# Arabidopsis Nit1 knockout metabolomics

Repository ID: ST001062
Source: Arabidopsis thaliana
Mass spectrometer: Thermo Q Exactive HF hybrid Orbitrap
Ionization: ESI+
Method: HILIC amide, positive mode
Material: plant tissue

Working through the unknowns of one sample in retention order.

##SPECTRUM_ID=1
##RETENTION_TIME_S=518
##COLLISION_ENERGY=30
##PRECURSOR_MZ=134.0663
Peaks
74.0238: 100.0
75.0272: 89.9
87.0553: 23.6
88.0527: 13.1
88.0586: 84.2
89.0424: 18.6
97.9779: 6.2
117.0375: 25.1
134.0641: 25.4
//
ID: No confident match or formula.

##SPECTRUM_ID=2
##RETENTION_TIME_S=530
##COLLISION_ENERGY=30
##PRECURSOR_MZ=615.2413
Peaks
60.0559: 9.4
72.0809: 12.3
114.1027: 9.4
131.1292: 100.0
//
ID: Fragments with one fitting formula: 131.1292 C5H15N4+, 114.1027 C5H12N3+, 72.0809 C4H10N+. Ranked ion formulas (unconfirmed): C28H35N6O10+ (score 0.10, explains 95%).

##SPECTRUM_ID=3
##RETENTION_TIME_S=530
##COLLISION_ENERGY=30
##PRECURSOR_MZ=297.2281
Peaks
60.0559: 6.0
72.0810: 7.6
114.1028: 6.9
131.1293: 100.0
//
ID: Fragments with one fitting formula: 131.1293 C5H15N4+, 114.1028 C5H12N3+, 72.0810 C4H10N+. Ranked ion formulas (unconfirmed): C15H29N4O2+ (score 0.09, explains 94%).

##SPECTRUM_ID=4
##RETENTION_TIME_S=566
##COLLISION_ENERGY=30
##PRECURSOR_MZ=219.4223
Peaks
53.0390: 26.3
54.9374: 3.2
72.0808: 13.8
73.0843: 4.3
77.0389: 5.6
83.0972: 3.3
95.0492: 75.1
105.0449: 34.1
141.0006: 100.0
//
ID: No confident match or formula.

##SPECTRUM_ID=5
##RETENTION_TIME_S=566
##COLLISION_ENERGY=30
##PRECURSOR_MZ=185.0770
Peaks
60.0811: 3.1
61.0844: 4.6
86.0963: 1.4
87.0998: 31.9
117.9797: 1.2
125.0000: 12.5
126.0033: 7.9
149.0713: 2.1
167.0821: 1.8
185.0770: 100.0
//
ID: Ion formula C5H15NO4P+; adduct and structure open. The selected precursor is its M+1 isotope peak.

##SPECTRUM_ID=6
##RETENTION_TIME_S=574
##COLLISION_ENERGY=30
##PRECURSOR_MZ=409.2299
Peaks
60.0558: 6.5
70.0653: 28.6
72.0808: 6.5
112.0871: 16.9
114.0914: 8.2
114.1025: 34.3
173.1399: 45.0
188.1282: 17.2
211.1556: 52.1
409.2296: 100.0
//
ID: Ranked ion formulas (unconfirmed): C16H33N4O8+ (score 0.73, explains 82%). Top candidate: [M+H]+ of C16H32N4O8. Under C16H33N4O8+: fragment formulas: 211.1556 C10H19N4O+, 188.1282 C9H18NO3+, 173.1399 C7H17N4O+, 114.1025 C5H12N3+, 114.0914 C6H12NO+, 112.0871 C5H10N3+, 72.0808 C4H10N+, 70.0653 C4H8N+.

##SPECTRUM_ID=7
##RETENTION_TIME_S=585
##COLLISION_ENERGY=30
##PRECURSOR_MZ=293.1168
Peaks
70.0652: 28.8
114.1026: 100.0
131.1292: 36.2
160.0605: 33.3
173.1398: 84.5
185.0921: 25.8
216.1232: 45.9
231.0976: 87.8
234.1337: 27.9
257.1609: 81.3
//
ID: Fragments with one fitting formula: 160.0605 C6H10NO4+, 114.1026 C5H12N3+, 70.0652 C4H8N+. Possible markers: 70.0652 (proline immonium). The spectrum may be mixed.

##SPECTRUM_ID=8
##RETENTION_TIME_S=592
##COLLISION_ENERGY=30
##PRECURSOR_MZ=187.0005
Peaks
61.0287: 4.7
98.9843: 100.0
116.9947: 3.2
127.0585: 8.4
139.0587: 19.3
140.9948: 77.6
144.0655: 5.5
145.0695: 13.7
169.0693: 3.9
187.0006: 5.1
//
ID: [M+H]+ of C3H7O7P, probably 3-phosphoglyceric acid, O=C(O)C(O)COP(=O)(O)O. This scan alone may not settle the call.
Fragment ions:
61.0287 C2H5O2+
98.9843 H4O4P+ (loss of C3H4O3)
140.9948 C2H6O5P+ (loss of CH2O2)
187.0006 C3H8O7P+ precursor
Chance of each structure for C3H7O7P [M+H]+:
3-phosphoglyceric acid, O=C(O)C(O)COP(=O)(O)O 74%
2-phosphoglyceric acid, O=C(O)C(CO)OP(=O)(O)O 6%
other 20%

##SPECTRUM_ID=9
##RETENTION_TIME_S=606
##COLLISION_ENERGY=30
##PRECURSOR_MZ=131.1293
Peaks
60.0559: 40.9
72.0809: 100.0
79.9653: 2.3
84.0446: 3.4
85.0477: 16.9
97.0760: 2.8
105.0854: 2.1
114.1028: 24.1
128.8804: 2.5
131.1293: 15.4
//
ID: Likely Agmatine, N=C(N)NCCCCN or a close isomer (C5H14N4, [M+H]+).
Fragment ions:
72.0809 C4H10N+ (loss of CH5N3)
114.1028 C5H12N3+ (loss of NH3)
131.1293 C5H15N4+ precursor
Chance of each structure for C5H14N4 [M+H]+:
Agmatine, N=C(N)NCCCCN 45%
other 55%

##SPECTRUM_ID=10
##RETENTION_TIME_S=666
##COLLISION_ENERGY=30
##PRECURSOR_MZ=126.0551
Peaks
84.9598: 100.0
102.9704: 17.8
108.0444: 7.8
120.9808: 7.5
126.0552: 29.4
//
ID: Ion formula C6H8NO2+; adduct and structure open. This scan alone may not settle the call. Some main peaks are unassigned, so the spectrum may be mixed. The spectrum may be mixed.

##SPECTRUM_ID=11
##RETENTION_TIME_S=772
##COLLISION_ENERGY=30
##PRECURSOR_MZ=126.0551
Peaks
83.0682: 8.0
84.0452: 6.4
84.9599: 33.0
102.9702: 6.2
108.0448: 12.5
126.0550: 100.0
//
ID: Tentative composition C6H8NO2+.

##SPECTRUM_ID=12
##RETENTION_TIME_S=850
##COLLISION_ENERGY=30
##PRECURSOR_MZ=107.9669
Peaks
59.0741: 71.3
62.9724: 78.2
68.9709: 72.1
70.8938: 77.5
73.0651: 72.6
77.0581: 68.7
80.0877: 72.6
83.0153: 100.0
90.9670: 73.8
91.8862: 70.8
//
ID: Reads as inorganic or metal-containing ion.
